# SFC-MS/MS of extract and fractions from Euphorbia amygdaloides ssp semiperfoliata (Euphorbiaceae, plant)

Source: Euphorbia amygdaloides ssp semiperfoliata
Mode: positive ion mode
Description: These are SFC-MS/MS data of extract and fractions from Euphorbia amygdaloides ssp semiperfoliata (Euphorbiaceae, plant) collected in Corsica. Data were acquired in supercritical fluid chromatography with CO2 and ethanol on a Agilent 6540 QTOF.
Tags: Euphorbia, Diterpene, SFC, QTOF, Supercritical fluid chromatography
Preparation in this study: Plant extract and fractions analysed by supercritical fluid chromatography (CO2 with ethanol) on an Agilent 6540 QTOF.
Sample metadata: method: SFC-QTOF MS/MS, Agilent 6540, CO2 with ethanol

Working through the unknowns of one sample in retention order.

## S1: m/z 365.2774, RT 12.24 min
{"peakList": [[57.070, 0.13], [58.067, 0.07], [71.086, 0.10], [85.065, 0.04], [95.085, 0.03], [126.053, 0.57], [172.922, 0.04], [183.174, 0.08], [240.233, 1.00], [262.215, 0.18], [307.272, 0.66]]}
Likely Lauramidopropyl betaine, CCCCCCCCCCCC(=O)NCCC[N+](C)(C)CC(=O)[O-] or a close isomer (C19H38N2O3, [M+Na]+). Class: Carboxylic acids and derivatives.
Chance of each structure for C19H38N2O3 [M+Na]+: 76% Lauramidopropyl betaine, CCCCCCCCCCCC(=O)NCCC[N+](C)(C)CC(=O)[O-]; 24% something else
Peaks: 57.070 C4H9+; 71.086 C5H11+; 85.065 C5H9O+; 126.053 C4H9NNaO2+; 183.174 C12H23O+; 240.233 C15H30NO+

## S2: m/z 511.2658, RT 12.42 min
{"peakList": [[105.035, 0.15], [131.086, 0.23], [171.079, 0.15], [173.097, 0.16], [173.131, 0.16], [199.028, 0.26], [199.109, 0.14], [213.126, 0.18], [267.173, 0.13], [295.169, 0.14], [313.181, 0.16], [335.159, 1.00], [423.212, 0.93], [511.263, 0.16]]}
Ion formula probably C28H40NaO7+.
Chance of each structure for C28H40O7 [M+Na]+: 30% Hydrocortisone buteprate, CCCC(=O)OC1(C(=O)COC(=O)CC)CCC2C3CCC4=CC(=O)CCC4(C)C3C(O)CC21C; 70% something else
Peaks: 105.035 C7H5O+; 131.086 C10H11+; 171.079 C10H12NaO+; 173.097 C12H13O+; 199.109 C12H16NaO+; 313.181 C20H25O3+; 335.159 C20H24NaO3+; 423.212 C24H32NaO5+; 511.263 precursor

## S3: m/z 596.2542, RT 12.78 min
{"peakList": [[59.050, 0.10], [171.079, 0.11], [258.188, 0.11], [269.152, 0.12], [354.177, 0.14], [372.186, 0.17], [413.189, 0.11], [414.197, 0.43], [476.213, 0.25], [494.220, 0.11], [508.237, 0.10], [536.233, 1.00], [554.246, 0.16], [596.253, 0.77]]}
Ion C31H40NaO10+, likely [M+Na]+ of C31H40O10; structure open. The selected precursor is its M+1 isotope peak.

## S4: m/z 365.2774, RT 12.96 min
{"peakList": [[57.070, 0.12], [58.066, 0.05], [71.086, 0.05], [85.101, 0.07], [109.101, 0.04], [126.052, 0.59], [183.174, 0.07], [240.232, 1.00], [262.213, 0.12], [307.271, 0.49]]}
Likely Lauramidopropyl betaine, CCCCCCCCCCCC(=O)NCCC[N+](C)(C)CC(=O)[O-] or a close isomer (C19H38N2O3, [M+Na]+). Class: Carboxylic acids and derivatives.
Chance of each structure for C19H38N2O3 [M+Na]+: 76% Lauramidopropyl betaine, CCCCCCCCCCCC(=O)NCCC[N+](C)(C)CC(=O)[O-]; 24% something else
Peaks: 57.070 C4H9+; 58.066 C3H8N+; 71.086 C5H11+; 85.101 C6H13+; 109.101 C8H13+; 126.052 C4H9NNaO2+; 183.174 C12H23O+; 240.232 C15H30NO+; 262.213 C15H29NNaO+; 307.271 C17H36N2NaO+

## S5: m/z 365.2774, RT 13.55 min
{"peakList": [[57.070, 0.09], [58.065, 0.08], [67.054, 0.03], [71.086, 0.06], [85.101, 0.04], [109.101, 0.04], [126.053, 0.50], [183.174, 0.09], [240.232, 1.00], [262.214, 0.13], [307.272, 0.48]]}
Likely Lauramidopropyl betaine, CCCCCCCCCCCC(=O)NCCC[N+](C)(C)CC(=O)[O-] or a close isomer (C19H38N2O3, [M+Na]+). Class: Carboxylic acids and derivatives.
Chance of each structure for C19H38N2O3 [M+Na]+: 76% Lauramidopropyl betaine, CCCCCCCCCCCC(=O)NCCC[N+](C)(C)CC(=O)[O-]; 24% something else
Peaks: 57.070 C4H9+; 58.065 C3H8N+; 71.086 C5H11+; 126.053 C4H9NNaO2+; 183.174 C12H23O+; 240.232 C15H30NO+; 262.214 C15H29NNaO+

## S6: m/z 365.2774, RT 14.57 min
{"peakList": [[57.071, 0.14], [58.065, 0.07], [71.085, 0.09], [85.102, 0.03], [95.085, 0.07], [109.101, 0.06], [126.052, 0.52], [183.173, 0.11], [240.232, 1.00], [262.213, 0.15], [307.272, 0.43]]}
Likely Lauramidopropyl betaine, CCCCCCCCCCCC(=O)NCCC[N+](C)(C)CC(=O)[O-] or a close isomer (C19H38N2O3, [M+Na]+). Class: Carboxylic acids and derivatives.
Chance of each structure for C19H38N2O3 [M+Na]+: 75% Lauramidopropyl betaine, CCCCCCCCCCCC(=O)NCCC[N+](C)(C)CC(=O)[O-]; 25% something else
Peaks: 57.071 C4H9+; 58.065 C3H8N+; 71.085 C5H11+; 95.085 C7H11+; 109.101 C8H13+; 126.052 C4H9NNaO2+; 183.173 C12H23O+; 240.232 C15H30NO+; 262.213 C15H29NNaO+

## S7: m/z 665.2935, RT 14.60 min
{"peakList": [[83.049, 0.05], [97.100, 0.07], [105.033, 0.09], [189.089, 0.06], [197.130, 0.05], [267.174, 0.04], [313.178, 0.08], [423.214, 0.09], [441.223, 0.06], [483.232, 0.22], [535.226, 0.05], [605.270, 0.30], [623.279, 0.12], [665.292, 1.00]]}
Ion formula probably C35H46NaO11+.
Peaks: 83.049 C5H7O+; 97.100 C7H13+; 105.033 C7H5O+; 189.089 C10H14NaO2+; 441.223 C24H34NaO6+; 535.226 C29H36NaO8+; 605.270 C33H42NaO9+; 623.279 C33H44NaO10+; 665.292 precursor

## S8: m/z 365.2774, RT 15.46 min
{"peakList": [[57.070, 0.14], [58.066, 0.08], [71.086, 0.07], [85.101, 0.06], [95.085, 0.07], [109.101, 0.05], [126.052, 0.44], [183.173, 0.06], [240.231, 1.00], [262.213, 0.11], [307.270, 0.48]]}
Likely Lauramidopropyl betaine, CCCCCCCCCCCC(=O)NCCC[N+](C)(C)CC(=O)[O-] or a close isomer (C19H38N2O3, [M+Na]+). Class: Carboxylic acids and derivatives.
Chance of each structure for C19H38N2O3 [M+Na]+: 86% Lauramidopropyl betaine, CCCCCCCCCCCC(=O)NCCC[N+](C)(C)CC(=O)[O-]; 14% something else
Peaks: 57.070 C4H9+; 58.066 C3H8N+; 71.086 C5H11+; 85.101 C6H13+; 95.085 C7H11+; 109.101 C8H13+; 126.052 C4H9NNaO2+; 183.173 C12H23O+; 240.231 C15H30NO+; 262.213 C15H29NNaO+; 307.270 C17H36N2NaO+

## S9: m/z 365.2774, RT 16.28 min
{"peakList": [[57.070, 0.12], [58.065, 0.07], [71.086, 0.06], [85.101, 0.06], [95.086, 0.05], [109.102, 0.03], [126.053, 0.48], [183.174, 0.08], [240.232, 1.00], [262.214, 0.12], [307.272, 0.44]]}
Likely Lauramidopropyl betaine, CCCCCCCCCCCC(=O)NCCC[N+](C)(C)CC(=O)[O-] or a close isomer (C19H38N2O3, [M+Na]+). Class: Carboxylic acids and derivatives.
Chance of each structure for C19H38N2O3 [M+Na]+: 75% Lauramidopropyl betaine, CCCCCCCCCCCC(=O)NCCC[N+](C)(C)CC(=O)[O-]; 25% something else
Peaks: 57.070 C4H9+; 58.065 C3H8N+; 71.086 C5H11+; 85.101 C6H13+; 95.086 C7H11+; 126.053 C4H9NNaO2+; 183.174 C12H23O+; 240.232 C15H30NO+

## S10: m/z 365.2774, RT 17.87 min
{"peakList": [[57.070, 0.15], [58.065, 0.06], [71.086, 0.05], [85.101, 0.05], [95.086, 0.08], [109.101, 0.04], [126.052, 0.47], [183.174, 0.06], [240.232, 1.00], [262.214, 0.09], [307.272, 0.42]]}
Likely Lauramidopropyl betaine, CCCCCCCCCCCC(=O)NCCC[N+](C)(C)CC(=O)[O-] or a close isomer (C19H38N2O3, [M+Na]+). Class: Carboxylic acids and derivatives.
Chance of each structure for C19H38N2O3 [M+Na]+: 86% Lauramidopropyl betaine, CCCCCCCCCCCC(=O)NCCC[N+](C)(C)CC(=O)[O-]; 14% something else
Peaks: 57.070 C4H9+; 58.065 C3H8N+; 71.086 C5H11+; 85.101 C6H13+; 95.086 C7H11+; 109.101 C8H13+; 126.052 C4H9NNaO2+; 183.174 C12H23O+; 240.232 C15H30NO+; 262.214 C15H29NNaO+

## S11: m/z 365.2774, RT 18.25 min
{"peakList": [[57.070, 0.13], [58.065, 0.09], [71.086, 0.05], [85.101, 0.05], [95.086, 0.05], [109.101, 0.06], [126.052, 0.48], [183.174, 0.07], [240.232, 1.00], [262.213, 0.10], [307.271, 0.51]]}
Likely Lauramidopropyl betaine, CCCCCCCCCCCC(=O)NCCC[N+](C)(C)CC(=O)[O-] or a close isomer (C19H38N2O3, [M+Na]+). Class: Carboxylic acids and derivatives.
Chance of each structure for C19H38N2O3 [M+Na]+: 76% Lauramidopropyl betaine, CCCCCCCCCCCC(=O)NCCC[N+](C)(C)CC(=O)[O-]; 24% something else
Peaks: 57.070 C4H9+; 58.065 C3H8N+; 71.086 C5H11+; 85.101 C6H13+; 95.086 C7H11+; 109.101 C8H13+; 126.052 C4H9NNaO2+; 183.174 C12H23O+; 240.232 C15H30NO+; 262.213 C15H29NNaO+

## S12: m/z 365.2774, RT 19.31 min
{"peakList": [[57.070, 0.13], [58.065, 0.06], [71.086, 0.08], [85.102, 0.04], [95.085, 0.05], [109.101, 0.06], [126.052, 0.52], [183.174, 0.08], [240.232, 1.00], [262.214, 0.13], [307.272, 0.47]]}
Likely Lauramidopropyl betaine, CCCCCCCCCCCC(=O)NCCC[N+](C)(C)CC(=O)[O-] or a close isomer (C19H38N2O3, [M+Na]+). Class: Carboxylic acids and derivatives.
Chance of each structure for C19H38N2O3 [M+Na]+: 76% Lauramidopropyl betaine, CCCCCCCCCCCC(=O)NCCC[N+](C)(C)CC(=O)[O-]; 24% something else
Peaks: 57.070 C4H9+; 58.065 C3H8N+; 71.086 C5H11+; 85.102 C6H13+; 95.085 C7H11+; 109.101 C8H13+; 126.052 C4H9NNaO2+; 183.174 C12H23O+; 240.232 C15H30NO+

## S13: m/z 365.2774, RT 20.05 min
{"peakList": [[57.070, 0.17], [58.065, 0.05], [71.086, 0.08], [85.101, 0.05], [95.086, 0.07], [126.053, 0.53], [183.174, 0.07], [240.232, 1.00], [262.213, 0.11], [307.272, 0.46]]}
Likely Lauramidopropyl betaine, CCCCCCCCCCCC(=O)NCCC[N+](C)(C)CC(=O)[O-] or a close isomer (C19H38N2O3, [M+Na]+). Class: Carboxylic acids and derivatives.
Chance of each structure for C19H38N2O3 [M+Na]+: 86% Lauramidopropyl betaine, CCCCCCCCCCCC(=O)NCCC[N+](C)(C)CC(=O)[O-]; 14% something else
Peaks: 57.070 C4H9+; 58.065 C3H8N+; 71.086 C5H11+; 85.101 C6H13+; 95.086 C7H11+; 126.053 C4H9NNaO2+; 183.174 C12H23O+; 240.232 C15H30NO+; 262.213 C15H29NNaO+

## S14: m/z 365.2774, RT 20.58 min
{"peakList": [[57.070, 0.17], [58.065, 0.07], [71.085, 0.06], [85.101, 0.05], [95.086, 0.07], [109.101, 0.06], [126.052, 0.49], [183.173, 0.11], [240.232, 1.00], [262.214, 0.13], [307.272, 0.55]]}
Likely Lauramidopropyl betaine, CCCCCCCCCCCC(=O)NCCC[N+](C)(C)CC(=O)[O-] or a close isomer (C19H38N2O3, [M+Na]+). Class: Carboxylic acids and derivatives.
Chance of each structure for C19H38N2O3 [M+Na]+: 75% Lauramidopropyl betaine, CCCCCCCCCCCC(=O)NCCC[N+](C)(C)CC(=O)[O-]; 25% something else
Peaks: 57.070 C4H9+; 58.065 C3H8N+; 71.085 C5H11+; 85.101 C6H13+; 95.086 C7H11+; 109.101 C8H13+; 126.052 C4H9NNaO2+; 183.173 C12H23O+; 240.232 C15H30NO+; 262.214 C15H29NNaO+

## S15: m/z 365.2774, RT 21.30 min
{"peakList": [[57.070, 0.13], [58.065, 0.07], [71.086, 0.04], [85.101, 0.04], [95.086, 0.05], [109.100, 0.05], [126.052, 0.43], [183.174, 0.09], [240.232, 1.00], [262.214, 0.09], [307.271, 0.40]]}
Likely Lauramidopropyl betaine, CCCCCCCCCCCC(=O)NCCC[N+](C)(C)CC(=O)[O-] or a close isomer (C19H38N2O3, [M+Na]+). Class: Carboxylic acids and derivatives.
Chance of each structure for C19H38N2O3 [M+Na]+: 75% Lauramidopropyl betaine, CCCCCCCCCCCC(=O)NCCC[N+](C)(C)CC(=O)[O-]; 25% something else
Peaks: 57.070 C4H9+; 58.065 C3H8N+; 71.086 C5H11+; 95.086 C7H11+; 109.100 C8H13+; 126.052 C4H9NNaO2+; 183.174 C12H23O+; 240.232 C15H30NO+; 307.271 C17H36N2NaO+

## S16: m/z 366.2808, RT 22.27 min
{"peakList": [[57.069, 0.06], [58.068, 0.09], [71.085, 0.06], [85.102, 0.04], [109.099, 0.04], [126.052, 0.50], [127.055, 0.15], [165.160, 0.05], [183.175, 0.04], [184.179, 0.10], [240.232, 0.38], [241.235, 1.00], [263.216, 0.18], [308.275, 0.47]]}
Ion formula probably C19H38N2NaO3+. The selected precursor is its M+1 isotope peak.

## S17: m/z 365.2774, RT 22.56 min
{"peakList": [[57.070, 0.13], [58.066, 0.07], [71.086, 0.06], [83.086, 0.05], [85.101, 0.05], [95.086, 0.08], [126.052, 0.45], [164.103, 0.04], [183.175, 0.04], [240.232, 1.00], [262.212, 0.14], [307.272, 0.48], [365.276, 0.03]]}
Likely Lauramidopropyl betaine, CCCCCCCCCCCC(=O)NCCC[N+](C)(C)CC(=O)[O-] or a close isomer (C19H38N2O3, [M+Na]+). Class: Carboxylic acids and derivatives.
Chance of each structure for C19H38N2O3 [M+Na]+: 75% Lauramidopropyl betaine, CCCCCCCCCCCC(=O)NCCC[N+](C)(C)CC(=O)[O-]; 25% something else
Peaks: 57.070 C4H9+; 58.066 C3H8N+; 71.086 C5H11+; 83.086 C6H11+; 85.101 C6H13+; 95.086 C7H11+; 126.052 C4H9NNaO2+; 240.232 C15H30NO+; 262.212 C15H29NNaO+; 365.276 precursor
